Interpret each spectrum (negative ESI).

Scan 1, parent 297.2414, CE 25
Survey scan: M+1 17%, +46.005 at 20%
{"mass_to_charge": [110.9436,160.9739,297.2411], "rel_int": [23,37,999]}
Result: Ion formula C18H33O3-; adduct and structure open. This scan alone may not settle the call. RT 1027 s.

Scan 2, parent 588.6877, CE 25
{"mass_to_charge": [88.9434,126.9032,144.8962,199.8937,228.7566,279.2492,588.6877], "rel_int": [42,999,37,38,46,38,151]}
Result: Likely inorganic or metal-containing ion. Estimated probability 0.65. RT 1027 s.

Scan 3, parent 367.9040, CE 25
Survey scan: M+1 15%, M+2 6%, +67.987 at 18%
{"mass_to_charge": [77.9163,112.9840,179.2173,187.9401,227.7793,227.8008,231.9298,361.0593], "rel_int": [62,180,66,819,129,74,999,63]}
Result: Likely inorganic or metal-containing ion. Estimated probability 0.80. RT 1027 s.

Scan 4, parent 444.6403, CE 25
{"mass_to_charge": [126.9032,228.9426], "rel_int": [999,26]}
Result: Likely inorganic or metal-containing ion. Estimated probability 0.65. RT 1027 s.

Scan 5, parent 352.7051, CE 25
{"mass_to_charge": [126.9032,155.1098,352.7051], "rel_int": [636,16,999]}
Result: Likely inorganic or metal-containing ion. This scan alone may not settle the call. Estimated probability 0.78. RT 1027 s.

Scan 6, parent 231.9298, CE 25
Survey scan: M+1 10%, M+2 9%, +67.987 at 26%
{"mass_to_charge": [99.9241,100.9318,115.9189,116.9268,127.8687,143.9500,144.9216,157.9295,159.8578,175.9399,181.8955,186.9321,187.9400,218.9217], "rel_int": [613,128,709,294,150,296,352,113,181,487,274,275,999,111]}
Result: Likely inorganic or metal-containing ion. Estimated probability 0.80. RT 1028 s.

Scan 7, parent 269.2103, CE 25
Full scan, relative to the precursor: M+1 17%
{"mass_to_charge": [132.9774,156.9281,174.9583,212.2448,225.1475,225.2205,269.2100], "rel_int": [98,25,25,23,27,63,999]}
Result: Tentative composition C16H29O3-. This scan alone may not settle the call. RT 1028 s.

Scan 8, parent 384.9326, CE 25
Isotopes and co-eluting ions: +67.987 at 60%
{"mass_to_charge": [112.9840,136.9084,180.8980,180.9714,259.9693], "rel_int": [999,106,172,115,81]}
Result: Likely salt cluster ion: C6O6F9Na2-. Estimated probability 0.96. RT 1028 s.

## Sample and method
Sample origin: Mus musculus
Acquired on: Thermo Q Exactive Plus Orbitrap
Run details: time: 16 weeks; method: negative mode, reversed phase C18; genotype: LBP overexpression knock-in (LBP KI/KI); treatment: high-fat diet; material: liver; chromatography: Reversed phase; ACQUITY UPLC CSH C18 (100 x 2.1mm,1.7um)
Study: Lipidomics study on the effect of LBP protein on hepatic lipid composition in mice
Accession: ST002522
